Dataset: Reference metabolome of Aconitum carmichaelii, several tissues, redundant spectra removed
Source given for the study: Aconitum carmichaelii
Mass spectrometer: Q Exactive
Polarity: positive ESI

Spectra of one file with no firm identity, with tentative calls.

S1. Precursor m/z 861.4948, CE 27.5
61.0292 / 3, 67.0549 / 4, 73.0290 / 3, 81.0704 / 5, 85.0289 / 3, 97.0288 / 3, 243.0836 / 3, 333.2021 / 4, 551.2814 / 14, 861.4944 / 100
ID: Fragments with one fitting formula: 97.0288 C5H5O2+, 85.0289 C4H5O2+, 81.0704 C6H9+, 73.0290 C3H5O2+, 67.0549 C5H7+, 61.0292 C2H5O2+.

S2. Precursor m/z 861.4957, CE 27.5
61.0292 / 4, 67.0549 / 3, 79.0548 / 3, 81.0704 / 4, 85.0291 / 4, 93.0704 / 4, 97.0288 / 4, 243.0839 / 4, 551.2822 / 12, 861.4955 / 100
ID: Fragments with one fitting formula: 97.0288 C5H5O2+, 93.0704 C7H9+, 85.0291 C4H5O2+, 81.0704 C6H9+, 79.0548 C6H7+, 67.0549 C5H7+, 61.0292 C2H5O2+.

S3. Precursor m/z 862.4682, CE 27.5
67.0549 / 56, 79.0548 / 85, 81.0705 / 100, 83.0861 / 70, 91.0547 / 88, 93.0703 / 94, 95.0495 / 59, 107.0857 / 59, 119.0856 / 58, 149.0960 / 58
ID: Fragments with one fitting formula: 119.0856 C9H11+, 107.0857 C8H11+, 95.0495 C6H7O+, 93.0703 C7H9+, 91.0547 C7H7+, 83.0861 C6H11+, 81.0705 C6H9+, 79.0548 C6H7+, 67.0549 C5H7+.

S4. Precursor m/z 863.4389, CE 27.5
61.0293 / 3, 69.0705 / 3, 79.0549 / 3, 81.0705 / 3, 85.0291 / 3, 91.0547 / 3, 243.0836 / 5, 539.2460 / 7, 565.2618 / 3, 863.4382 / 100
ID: Fragments with one fitting formula: 91.0547 C7H7+, 85.0291 C4H5O2+, 81.0705 C6H9+, 79.0549 C6H7+, 69.0705 C5H9+.

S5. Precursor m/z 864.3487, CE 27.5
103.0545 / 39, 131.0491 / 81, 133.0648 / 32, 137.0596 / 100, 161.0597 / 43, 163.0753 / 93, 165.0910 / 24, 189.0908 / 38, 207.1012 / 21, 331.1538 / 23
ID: Ion C38H58NO21+, likely [M+NH4]+ of C38H54O21; structure open. Estimated probability 0.81.
Peaks:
  331.1538 C19H23O5+
  207.1012 C12H15O3+
  189.0908 C12H13O2+
  165.0910 C10H13O2+
  163.0753 C10H11O2+
  161.0597 C10H9O2+
  137.0596 C8H9O2+
  133.0648 C9H9O+
  131.0491 C9H7O+
  103.0545 C8H7+

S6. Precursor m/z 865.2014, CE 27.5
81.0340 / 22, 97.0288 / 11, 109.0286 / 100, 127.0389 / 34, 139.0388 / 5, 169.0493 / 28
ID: Fragments with one fitting formula: 127.0389 C6H7O3+, 109.0286 C6H5O2+, 97.0288 C5H5O2+, 81.0340 C5H5O+.

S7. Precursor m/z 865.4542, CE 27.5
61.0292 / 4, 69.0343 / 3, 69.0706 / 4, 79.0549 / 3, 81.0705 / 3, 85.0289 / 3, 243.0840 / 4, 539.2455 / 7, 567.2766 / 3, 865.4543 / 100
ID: Ion formula probably C43H70NaO16+. Estimated probability 0.58.
Peaks:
  865.4543 C43H70NaO16+ precursor
  567.2766 C27H44NaO11+
  539.2455 C25H40NaO11+
  243.0840 C9H16NaO6+
  85.0289 C4H5O2+
  81.0705 C6H9+
  79.0549 C6H7+
  69.0706 C5H9+
  69.0343 C4H5O+
  61.0292 C2H5O2+

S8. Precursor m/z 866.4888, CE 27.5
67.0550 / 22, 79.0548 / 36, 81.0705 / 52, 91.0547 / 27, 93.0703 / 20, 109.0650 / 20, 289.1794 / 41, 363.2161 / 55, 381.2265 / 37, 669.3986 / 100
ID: Ion formula probably C45H72NO15+. Estimated probability 0.83.
Peaks:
  669.3986 C39H57O9+
  381.2265 C21H33O6+
  363.2161 C21H31O5+
  289.1794 C18H25O3+
  109.0650 C7H9O+
  93.0703 C7H9+
  91.0547 C7H7+
  81.0705 C6H9+
  79.0548 C6H7+
  67.0550 C5H7+

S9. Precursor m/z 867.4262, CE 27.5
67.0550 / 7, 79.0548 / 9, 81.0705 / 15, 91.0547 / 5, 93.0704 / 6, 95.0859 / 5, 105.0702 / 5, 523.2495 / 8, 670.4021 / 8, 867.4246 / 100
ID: Fragments with one fitting formula: 105.0702 C8H9+, 95.0859 C7H11+, 93.0704 C7H9+, 91.0547 C7H7+, 81.0705 C6H9+, 79.0548 C6H7+, 67.0550 C5H7+.

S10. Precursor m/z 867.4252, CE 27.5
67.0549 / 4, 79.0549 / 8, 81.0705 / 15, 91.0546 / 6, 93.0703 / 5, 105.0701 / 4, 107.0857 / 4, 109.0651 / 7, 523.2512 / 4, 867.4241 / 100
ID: Fragments with one fitting formula: 109.0651 C7H9O+, 107.0857 C8H11+, 105.0701 C8H9+, 93.0703 C7H9+, 91.0546 C7H7+, 81.0705 C6H9+, 79.0549 C6H7+, 67.0549 C5H7+.

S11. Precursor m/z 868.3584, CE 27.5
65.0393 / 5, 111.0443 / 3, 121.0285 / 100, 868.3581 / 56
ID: Ion formula probably C41H58NO19+. Estimated probability 0.75.
Peaks:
  868.3581 C41H58NO19+ precursor
  121.0285 C7H5O2+
  65.0393 C5H5+

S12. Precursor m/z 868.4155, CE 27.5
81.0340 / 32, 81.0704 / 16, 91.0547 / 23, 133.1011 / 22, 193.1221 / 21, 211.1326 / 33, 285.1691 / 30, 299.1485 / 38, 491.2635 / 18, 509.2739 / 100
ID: Fragments with one fitting formula: 133.1011 C10H13+, 91.0547 C7H7+, 81.0704 C6H9+, 81.0340 C5H5O+.

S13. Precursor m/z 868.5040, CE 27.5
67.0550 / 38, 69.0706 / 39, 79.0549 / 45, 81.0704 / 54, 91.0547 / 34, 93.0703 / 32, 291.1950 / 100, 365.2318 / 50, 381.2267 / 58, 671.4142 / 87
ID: Ion C45H74NO15+, likely [M+NH4]+ of C45H70O15; structure open. Estimated probability 0.83.
Peaks:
  671.4142 C39H59O9+
  381.2267 C21H33O6+
  365.2318 C21H33O5+
  291.1950 C18H27O3+
  93.0703 C7H9+
  91.0547 C7H7+
  81.0704 C6H9+
  79.0549 C6H7+
  69.0706 C5H9+
  67.0550 C5H7+

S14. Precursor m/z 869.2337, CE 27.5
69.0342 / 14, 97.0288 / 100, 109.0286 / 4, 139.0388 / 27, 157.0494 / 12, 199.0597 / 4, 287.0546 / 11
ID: Ion formula probably C38H45O23+. Estimated probability 0.74.
Peaks:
  287.0546 C15H11O6+
  199.0597 C9H11O5+
  157.0494 C7H9O4+
  139.0388 C7H7O3+
  97.0288 C5H5O2+
  69.0342 C4H5O+

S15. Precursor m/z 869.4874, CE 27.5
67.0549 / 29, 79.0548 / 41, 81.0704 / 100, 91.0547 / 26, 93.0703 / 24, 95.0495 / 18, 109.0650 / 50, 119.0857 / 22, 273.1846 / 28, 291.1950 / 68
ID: Ion formula probably C45H73O16+. Estimated probability 0.63.
Peaks:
  291.1950 C18H27O3+
  273.1846 C18H25O2+
  119.0857 C9H11+
  109.0650 C7H9O+
  95.0495 C6H7O+
  93.0703 C7H9+
  91.0547 C7H7+
  81.0704 C6H9+
  79.0548 C6H7+
  67.0549 C5H7+

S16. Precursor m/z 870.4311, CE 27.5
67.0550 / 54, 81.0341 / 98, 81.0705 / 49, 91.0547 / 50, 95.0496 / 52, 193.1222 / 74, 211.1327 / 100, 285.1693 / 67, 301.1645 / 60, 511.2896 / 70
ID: Ion formula probably C39H68NO20+.
Peaks:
  511.2896 C27H43O9+
  301.1645 C15H25O6+
  285.1693 C15H25O5+
  211.1327 C12H19O3+
  193.1222 C12H17O2+
  95.0496 C6H7O+
  91.0547 C7H7+
  81.0705 C6H9+
  81.0341 C5H5O+
  67.0550 C5H7+

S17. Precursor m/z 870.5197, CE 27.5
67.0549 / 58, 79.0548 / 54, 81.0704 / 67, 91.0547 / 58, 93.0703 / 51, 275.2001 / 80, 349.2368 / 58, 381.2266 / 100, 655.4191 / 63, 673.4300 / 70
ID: Ion C45H76NO15+, likely [M+NH4]+ of C45H72O15; structure open. Estimated probability 0.76.
Peaks:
  673.4300 C39H61O9+
  381.2266 C21H33O6+
  349.2368 C21H33O4+
  275.2001 C18H27O2+
  93.0703 C7H9+
  91.0547 C7H7+
  81.0704 C6H9+
  79.0548 C6H7+
  67.0549 C5H7+

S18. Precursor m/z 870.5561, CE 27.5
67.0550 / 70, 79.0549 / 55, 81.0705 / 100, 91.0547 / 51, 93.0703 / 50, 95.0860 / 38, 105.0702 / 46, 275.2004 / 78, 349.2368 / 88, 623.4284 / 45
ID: Fragments with one fitting formula: 105.0702 C8H9+, 95.0860 C7H11+, 93.0703 C7H9+, 91.0547 C7H7+, 81.0705 C6H9+, 79.0549 C6H7+, 67.0550 C5H7+.

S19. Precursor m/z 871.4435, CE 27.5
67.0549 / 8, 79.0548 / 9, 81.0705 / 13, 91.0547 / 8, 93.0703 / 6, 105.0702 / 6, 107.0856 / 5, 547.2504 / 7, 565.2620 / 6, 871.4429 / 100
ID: Fragments with one fitting formula: 107.0856 C8H11+, 105.0702 C8H9+, 93.0703 C7H9+, 91.0547 C7H7+, 81.0705 C6H9+, 79.0548 C6H7+, 67.0549 C5H7+.

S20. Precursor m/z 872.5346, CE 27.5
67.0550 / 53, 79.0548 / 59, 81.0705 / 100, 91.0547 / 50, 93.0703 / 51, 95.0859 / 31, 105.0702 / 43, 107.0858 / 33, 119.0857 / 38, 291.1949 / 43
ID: Fragments with one fitting formula: 119.0857 C9H11+, 107.0858 C8H11+, 105.0702 C8H9+, 95.0859 C7H11+, 93.0703 C7H9+, 91.0547 C7H7+, 81.0705 C6H9+, 79.0548 C6H7+, 67.0550 C5H7+.

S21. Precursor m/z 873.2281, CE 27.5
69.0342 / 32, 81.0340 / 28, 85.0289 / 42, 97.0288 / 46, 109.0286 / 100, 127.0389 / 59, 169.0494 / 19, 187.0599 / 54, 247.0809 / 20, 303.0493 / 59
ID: Ion C37H45O24+, likely [M+H]+ of C37H44O24; structure open. Class: Flavonoids. Estimated probability 0.84.
Peaks:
  303.0493 C15H11O7+
  247.0809 C10H15O7+
  187.0599 C8H11O5+
  169.0494 C8H9O4+
  127.0389 C6H7O3+
  109.0286 C6H5O2+
  97.0288 C5H5O2+
  85.0289 C4H5O2+
  81.0340 C5H5O+
  69.0342 C4H5O+

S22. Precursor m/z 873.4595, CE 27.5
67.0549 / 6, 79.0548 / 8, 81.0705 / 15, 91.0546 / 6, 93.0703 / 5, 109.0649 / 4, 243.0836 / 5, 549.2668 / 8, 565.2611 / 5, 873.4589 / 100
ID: Fragments with one fitting formula: 109.0649 C7H9O+, 93.0703 C7H9+, 91.0546 C7H7+, 81.0705 C6H9+, 79.0548 C6H7+, 67.0549 C5H7+.

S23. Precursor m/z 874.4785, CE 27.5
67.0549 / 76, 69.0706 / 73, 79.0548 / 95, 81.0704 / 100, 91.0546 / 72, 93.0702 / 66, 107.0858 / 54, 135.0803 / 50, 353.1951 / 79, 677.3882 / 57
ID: Fragments with one fitting formula: 107.0858 C8H11+, 93.0702 C7H9+, 91.0546 C7H7+, 81.0704 C6H9+, 79.0548 C6H7+, 69.0706 C5H9+, 67.0549 C5H7+.

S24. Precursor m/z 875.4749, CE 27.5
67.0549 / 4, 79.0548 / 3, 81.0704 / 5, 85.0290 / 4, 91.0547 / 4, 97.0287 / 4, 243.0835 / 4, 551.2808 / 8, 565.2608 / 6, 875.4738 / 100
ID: Fragments with one fitting formula: 97.0287 C5H5O2+, 91.0547 C7H7+, 85.0290 C4H5O2+, 81.0704 C6H9+, 79.0548 C6H7+, 67.0549 C5H7+.

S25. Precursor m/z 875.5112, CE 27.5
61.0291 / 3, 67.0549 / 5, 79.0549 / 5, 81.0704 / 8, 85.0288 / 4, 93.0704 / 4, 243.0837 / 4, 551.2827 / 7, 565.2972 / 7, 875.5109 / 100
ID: Ion formula probably C46H76NaO14+. Estimated probability 0.59.
Peaks:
  875.5109 C46H76NaO14+ precursor
  565.2972 C28H46NaO10+
  551.2827 C27H44NaO10+
  243.0837 C9H16NaO6+
  93.0704 C7H9+
  85.0288 C4H5O2+
  81.0704 C6H9+
  79.0549 C6H7+
  67.0549 C5H7+
  61.0291 C2H5O2+

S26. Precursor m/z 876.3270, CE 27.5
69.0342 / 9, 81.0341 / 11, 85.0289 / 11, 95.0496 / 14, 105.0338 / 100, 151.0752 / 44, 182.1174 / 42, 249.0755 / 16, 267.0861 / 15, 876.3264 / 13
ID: Fragments with one fitting formula: 95.0496 C6H7O+, 85.0289 C4H5O2+, 81.0341 C5H5O+, 69.0342 C4H5O+.

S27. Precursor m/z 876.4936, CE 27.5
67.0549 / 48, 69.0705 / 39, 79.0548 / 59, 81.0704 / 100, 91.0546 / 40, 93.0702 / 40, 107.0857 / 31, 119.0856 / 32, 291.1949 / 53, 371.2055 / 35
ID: Fragments with one fitting formula: 119.0856 C9H11+, 107.0857 C8H11+, 93.0702 C7H9+, 91.0546 C7H7+, 81.0704 C6H9+, 79.0548 C6H7+, 69.0705 C5H9+, 67.0549 C5H7+.

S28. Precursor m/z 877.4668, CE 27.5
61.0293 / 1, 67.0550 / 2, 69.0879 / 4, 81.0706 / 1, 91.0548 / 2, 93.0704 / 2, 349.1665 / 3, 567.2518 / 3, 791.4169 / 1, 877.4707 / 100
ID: Fragments with one fitting formula: 93.0704 C7H9+, 91.0548 C7H7+, 81.0706 C6H9+, 67.0550 C5H7+.

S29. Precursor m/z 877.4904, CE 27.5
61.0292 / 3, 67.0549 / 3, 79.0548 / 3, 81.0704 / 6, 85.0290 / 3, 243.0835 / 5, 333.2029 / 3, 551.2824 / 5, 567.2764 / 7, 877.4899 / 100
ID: Fragments with one fitting formula: 85.0290 C4H5O2+, 81.0704 C6H9+, 79.0548 C6H7+, 67.0549 C5H7+, 61.0292 C2H5O2+.

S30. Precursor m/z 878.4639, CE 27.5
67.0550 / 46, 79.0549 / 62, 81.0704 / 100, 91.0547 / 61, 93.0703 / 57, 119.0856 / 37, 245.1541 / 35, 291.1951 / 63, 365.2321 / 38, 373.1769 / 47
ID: Fragments with one fitting formula: 119.0856 C9H11+, 93.0703 C7H9+, 91.0547 C7H7+, 81.0704 C6H9+, 79.0549 C6H7+, 67.0550 C5H7+.
